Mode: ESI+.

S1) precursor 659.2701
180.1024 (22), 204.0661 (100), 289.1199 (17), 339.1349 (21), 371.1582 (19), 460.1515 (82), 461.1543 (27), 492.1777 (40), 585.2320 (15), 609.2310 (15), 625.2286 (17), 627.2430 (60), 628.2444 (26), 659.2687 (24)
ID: Neutral losses: CH4O to 627.2430. Likely formula C35H38N4O9 ([M+H]+, ion C35H39N4O9+). Class: Tetrapyrroles and derivatives. Confidence 0.78. tR 280 s.

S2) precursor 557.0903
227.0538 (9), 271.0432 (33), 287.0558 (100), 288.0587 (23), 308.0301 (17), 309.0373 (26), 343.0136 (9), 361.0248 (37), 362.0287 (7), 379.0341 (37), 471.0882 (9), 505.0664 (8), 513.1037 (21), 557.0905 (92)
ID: Tentatively UNII-Y21Y84KXUM, O=C(O)CC(=O)OCC1OC(Oc2c(-c3ccc(O)cc3)oc3cc(O)cc(O)c3c2=O)C(O)C(O)C1O or a related isomer (C24H22O14, [M+Na]+). Class: Flavonoids. Confidence 0.50. tR 246 s.
Structure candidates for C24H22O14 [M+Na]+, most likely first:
- UNII-Y21Y84KXUM, O=C(O)CC(=O)OCC1OC(Oc2c(-c3ccc(O)cc3)oc3cc(O)cc(O)c3c2=O)C(O)C(O)C1O: 15%
- Luteolin 7-O-(6''-malonylglucoside), O=C(O)CC(=O)OCC1OC(Oc2cc(O)c3c(=O)cc(-c4ccc(O)c(O)c4)oc3c2)C(O)C(O)C1O: 5%
- O=C(O)CC(=O)OC1C(CO)OC(Oc2c(-c3ccc(O)cc3)oc3cc(O)cc(O)c3c2=O)C(O)C1O: 4%
- O=C(O)CC(=O)OCC1OC(Oc2cc3c(O)cc(=O)cc-3oc2-c2ccc(O)c(O)c2)C(O)C(O)C1O: 3%
- other: 73%

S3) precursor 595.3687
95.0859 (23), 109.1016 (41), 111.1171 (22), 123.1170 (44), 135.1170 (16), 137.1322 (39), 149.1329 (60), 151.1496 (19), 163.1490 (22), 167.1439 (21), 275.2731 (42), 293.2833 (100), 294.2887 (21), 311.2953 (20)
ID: Fragment formulas: 293.2833 C20H37O+, 275.2731 C20H35+, 149.1329 C11H17+, 123.1170 C9H15+. Ion formula probably C29H55O12+. Confidence 0.50. tR 296 s.

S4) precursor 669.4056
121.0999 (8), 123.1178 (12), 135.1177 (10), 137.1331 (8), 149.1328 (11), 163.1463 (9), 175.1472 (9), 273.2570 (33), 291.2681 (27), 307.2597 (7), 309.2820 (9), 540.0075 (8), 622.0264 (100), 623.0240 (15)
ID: Fragments with one fitting formula: 149.1328 C11H17+, 135.1177 C10H15+, 123.1178 C9H15+. Formula: undetermined. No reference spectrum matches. tR 281 s.

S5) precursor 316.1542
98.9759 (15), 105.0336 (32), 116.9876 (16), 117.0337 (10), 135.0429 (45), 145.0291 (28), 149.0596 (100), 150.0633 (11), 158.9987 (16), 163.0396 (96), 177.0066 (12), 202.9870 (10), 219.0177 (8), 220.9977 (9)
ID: Likely formula C18H18O4 ([M+NH4]+, ion C18H22NO4+). Confidence 0.83. tR 301 s.

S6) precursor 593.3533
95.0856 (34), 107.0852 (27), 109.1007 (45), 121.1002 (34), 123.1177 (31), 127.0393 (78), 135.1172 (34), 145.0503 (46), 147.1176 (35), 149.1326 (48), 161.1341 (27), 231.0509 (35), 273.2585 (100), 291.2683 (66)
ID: Peaks explained: 291.2683 C20H35O+, 273.2585 C20H33+, 127.0393 C6H7O3+. Likely formula C29H52O12 ([M+H]+, ion C29H53O12+). Confidence 0.78. tR 305 s.

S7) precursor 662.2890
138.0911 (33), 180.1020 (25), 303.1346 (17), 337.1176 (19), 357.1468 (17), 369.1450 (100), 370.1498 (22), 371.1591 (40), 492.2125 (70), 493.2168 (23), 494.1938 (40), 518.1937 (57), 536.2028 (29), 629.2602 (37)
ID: Tentative formulas, best first: C36H44N3O7S+ 0.13. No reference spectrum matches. tR 263 s.

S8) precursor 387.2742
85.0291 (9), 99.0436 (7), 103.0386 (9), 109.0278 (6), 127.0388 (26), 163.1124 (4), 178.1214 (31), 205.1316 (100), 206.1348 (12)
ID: Ion formula probably C20H36N4NaO2+. Confidence 0.78. tR 249 s.

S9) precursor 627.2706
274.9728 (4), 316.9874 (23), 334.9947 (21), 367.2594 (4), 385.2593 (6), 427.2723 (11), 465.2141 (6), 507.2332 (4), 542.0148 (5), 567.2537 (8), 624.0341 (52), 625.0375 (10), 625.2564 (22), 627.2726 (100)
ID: Ion formula probably C36H39N2O8+. This scan alone may not settle the call. tR 278 s.

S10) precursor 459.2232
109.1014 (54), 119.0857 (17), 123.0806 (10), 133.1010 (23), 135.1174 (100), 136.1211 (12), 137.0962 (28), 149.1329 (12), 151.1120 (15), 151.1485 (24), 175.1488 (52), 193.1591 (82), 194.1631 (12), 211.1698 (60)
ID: Neutral losses: C12H20O10 to 135.1174. Tentatively CC1=CC(=O)CC(C)(C)C1CCC(C)OC1OC(COC(=O)CC(=O)O)C(O)C(O)C1O or a related isomer (C22H34O10, [M+H]+). Class: Fatty Acyls. Confidence 0.68. tR 258 s.
Structure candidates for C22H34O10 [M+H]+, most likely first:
- CC1=CC(=O)CC(C)(C)C1CCC(C)OC1OC(COC(=O)CC(=O)O)C(O)C(O)C1O: 68%
- other: 32%

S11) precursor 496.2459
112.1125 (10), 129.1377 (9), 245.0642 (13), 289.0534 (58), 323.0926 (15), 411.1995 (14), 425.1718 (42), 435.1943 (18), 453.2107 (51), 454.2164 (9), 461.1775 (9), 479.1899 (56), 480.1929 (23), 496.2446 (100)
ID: Ion formula probably C27H34N3O6+. This scan alone may not settle the call. tR 204 s.

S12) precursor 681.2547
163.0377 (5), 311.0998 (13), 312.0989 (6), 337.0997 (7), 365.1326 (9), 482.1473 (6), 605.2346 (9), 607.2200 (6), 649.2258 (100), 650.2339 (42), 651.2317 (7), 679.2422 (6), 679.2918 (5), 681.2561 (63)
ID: Likely formula C35H38N4O9 ([M+Na]+, ion C35H38N4NaO9+). This ion alone may not settle the call. Confidence 0.75. tR 288 s.

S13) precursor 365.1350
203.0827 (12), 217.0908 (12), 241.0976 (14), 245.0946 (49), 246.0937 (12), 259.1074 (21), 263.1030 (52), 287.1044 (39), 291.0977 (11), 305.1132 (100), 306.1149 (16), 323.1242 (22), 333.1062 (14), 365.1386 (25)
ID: Neutral losses: C2H2O to 323.1242, C2H4O2 to 305.1132, C6H10O5 to 203.0827. Likely formula C17H20N2O7 ([M+H]+, ion C17H21N2O7+). Confidence 0.84. tR 211 s.

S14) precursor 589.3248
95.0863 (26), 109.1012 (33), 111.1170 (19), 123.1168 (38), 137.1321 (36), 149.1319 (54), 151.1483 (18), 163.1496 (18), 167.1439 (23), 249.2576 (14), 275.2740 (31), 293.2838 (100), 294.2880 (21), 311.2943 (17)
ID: Fragments with one fitting formula: 149.1319 C11H17+, 137.1321 C10H17+, 123.1168 C9H15+. Tentative formulas, best first: C29H49O12+ 0.16. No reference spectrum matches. tR 278 s.

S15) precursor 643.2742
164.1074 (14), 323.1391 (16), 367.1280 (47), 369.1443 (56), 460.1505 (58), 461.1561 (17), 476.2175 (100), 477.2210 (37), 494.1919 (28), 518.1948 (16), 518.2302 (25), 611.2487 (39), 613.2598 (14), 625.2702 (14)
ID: Neutral losses: CH4O to 611.2487. Ion formula probably C35H39N4O8+. Class: Tetrapyrroles and derivatives. This scan alone may not settle the call. Confidence 0.75. tR 319 s.

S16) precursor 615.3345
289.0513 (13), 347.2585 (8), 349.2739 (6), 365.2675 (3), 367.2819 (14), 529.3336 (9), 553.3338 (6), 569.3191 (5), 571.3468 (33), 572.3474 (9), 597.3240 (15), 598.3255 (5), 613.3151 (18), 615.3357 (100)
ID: Neutral losses: H2O to 597.3240, CO2 to 571.3468, C3H2O3 to 529.3336. Assigned ions: 597.3240 C29H50NaO11+, 571.3468 C28H52NaO10+. Likely formula C29H52O12 ([M+Na]+, ion C29H52NaO12+). Confidence 0.84. tR 305 s.

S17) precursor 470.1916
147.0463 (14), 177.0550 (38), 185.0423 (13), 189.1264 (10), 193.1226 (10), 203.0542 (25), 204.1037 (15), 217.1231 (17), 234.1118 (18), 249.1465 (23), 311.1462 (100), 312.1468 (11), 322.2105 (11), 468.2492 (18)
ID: Formula: undetermined. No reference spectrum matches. tR 233 s.

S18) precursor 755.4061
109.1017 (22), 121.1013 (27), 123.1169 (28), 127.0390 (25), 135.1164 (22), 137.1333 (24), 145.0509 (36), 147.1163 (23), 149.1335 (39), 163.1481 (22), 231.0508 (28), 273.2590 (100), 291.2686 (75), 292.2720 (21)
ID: Fragments with one fitting formula: 149.1335 C11H17+, 123.1169 C9H15+, 121.1013 C9H13+. Formula: undetermined. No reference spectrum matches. tR 286 s.

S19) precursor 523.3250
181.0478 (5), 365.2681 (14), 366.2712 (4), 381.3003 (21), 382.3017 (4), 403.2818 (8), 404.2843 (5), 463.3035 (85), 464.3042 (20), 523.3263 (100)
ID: Neutral losses: C2H4O2 to 463.3035. Tentatively 2,3-diacetyloxypropyl 12-acetyloxyoctadecanoate, CCCCCCC(CCCCCCCCCCC(=O)OCC(COC(C)=O)OC(C)=O)OC(C)=O or a related isomer (C27H48O8, [M+Na]+). Confidence 0.52. tR 554 s.
Structure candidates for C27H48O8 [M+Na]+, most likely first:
- 2,3-diacetyloxypropyl 12-acetyloxyoctadecanoate, CCCCCCC(CCCCCCCCCCC(=O)OCC(COC(C)=O)OC(C)=O)OC(C)=O: 37%
- 1,3-diacetyloxypropan-2-yl 12-acetyloxyoctadecanoate, CCCCCCC(CCCCCCCCCCC(=O)OC(COC(C)=O)COC(C)=O)OC(C)=O: 7%
- CCCCCCCC(CCCCCCCCCC(=O)OCC(COC(C)=O)OC(C)=O)OC(C)=O: 6%
- 2,3-diacetyloxypropyl 3-acetyloxyoctadecanoate, CCCCCCCCCCCCCCCC(CC(=O)OCC(COC(C)=O)OC(C)=O)OC(C)=O: 3%
- other: 47%

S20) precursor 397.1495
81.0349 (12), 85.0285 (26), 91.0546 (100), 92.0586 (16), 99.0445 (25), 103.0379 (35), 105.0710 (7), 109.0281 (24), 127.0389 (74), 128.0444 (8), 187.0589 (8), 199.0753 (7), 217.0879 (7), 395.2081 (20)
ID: Ion formula C19H25O9+; adduct and structure open. Confidence 0.99. tR 229 s.
Structure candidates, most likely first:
- CC(O)(CC(=O)O)CC(=O)OCC1OC(OCc2ccccc2)C(O)C(O)C1O as [M+H-H2O]+: 30%
- CC(=O)OCC1OC(OCc2ccccc2)C(O)C(OC(C)=O)C1OC(C)=O as [M+H]+: 12%
- other: 58%

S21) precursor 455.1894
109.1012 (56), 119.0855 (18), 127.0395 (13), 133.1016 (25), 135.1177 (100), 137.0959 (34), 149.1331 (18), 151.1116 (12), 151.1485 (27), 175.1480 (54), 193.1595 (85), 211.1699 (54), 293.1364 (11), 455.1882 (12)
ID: Neutral losses: C6H10O5 to 293.1364. Fragments with one fitting formula: 151.1485 C11H19+, 135.1177 C10H15+, 109.1012 C8H13+. Tentative formulas, best first: C20H32NaO10+ 0.20. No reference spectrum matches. tR 259 s.

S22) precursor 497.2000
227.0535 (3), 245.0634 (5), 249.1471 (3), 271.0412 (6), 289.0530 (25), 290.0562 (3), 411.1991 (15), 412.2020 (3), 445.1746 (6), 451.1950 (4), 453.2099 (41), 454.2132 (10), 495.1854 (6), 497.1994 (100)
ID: Neutral losses: CO2 to 453.2099, CH2O2 to 451.1950, C3H2O3 to 411.1991. Likely formula C22H34O11 ([M+Na]+, ion C22H34NaO11+). Confidence 0.90. tR 216 s.

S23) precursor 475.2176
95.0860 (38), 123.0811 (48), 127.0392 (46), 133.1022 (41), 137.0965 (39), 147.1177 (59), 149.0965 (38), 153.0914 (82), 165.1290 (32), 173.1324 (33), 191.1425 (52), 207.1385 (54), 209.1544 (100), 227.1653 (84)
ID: Ion formula probably C22H35O11+. Confidence 0.88. tR 218 s.

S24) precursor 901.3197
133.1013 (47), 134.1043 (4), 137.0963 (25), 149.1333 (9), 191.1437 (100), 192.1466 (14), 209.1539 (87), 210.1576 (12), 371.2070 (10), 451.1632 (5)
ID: Likely formula C19H30O10S ([2M+H]+, ion C38H61O20S2+). This ion alone may not settle the call. Confidence 0.77. tR 221 s.

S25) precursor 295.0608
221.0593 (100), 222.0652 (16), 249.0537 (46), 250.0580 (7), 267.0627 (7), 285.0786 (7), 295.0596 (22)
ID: Peaks explained: 249.0537 C16H9O3+, 221.0593 C15H9O2+. [M+H-H2O]+ of C17H12O6; best candidate, uncertain: O=C(O)c1cc(-c2ccc(O)c(O)c2)c2cc(O)c(O)cc2c1. Confidence 0.50. tR 270 s.
Structure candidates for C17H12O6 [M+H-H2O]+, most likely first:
- O=C(O)c1cc(-c2ccc(O)c(O)c2)c2cc(O)c(O)cc2c1: 50%
- O=CC1Cc2c(c3cc(O)c(O)cc3c3cc(O)c(O)cc23)O1: 7%
- O=Cc1cc(-c2ccc(O)c(O)c2)c2cc(O)c(O)cc2c1O: 6%
- other: 37%

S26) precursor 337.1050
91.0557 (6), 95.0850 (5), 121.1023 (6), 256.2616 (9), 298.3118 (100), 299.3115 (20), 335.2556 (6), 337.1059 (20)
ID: Fragments with one fitting formula: 121.1023 C9H13+, 95.0850 C7H11+. Formula: undetermined. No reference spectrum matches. tR 576 s.

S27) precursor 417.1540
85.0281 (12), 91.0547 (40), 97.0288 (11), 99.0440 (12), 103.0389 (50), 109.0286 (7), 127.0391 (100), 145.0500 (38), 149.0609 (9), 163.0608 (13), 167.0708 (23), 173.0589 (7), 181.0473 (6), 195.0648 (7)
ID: Fragments with one fitting formula: 103.0389 C4H7O3+, 91.0547 C7H7+, 85.0281 C4H5O2+. Often a marker: 91.0547 (benzyl or tropylium); isomers are possible. Formula: undetermined. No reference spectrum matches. tR 228 s.

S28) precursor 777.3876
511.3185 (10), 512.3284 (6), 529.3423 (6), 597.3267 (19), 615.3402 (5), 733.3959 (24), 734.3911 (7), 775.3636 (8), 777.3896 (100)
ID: Neutral losses: CO2 to 733.3959, C6H12O6 to 597.3267. Formula: undetermined. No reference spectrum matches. tR 286 s.

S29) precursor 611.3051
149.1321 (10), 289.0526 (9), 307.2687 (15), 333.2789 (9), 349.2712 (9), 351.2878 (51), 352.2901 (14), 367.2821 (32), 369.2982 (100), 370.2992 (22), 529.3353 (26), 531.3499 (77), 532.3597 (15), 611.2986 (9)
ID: Neutral losses: SO3 to 531.3499. Fragments with one fitting formula: 149.1321 C11H17+. Formula: undetermined. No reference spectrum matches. tR 278 s.

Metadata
Source given for the study: food metagenome
MS platform: maXis
Sample metadata: method: C18 RP-UHPLC, positive mode, Bruker maXis Impact; setting: food; food type: Borage; extract: ethanol; material: borage blue leaf
Project: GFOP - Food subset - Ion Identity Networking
Tags: GFOP, Food, FoodOmics, untargeted metabolomics
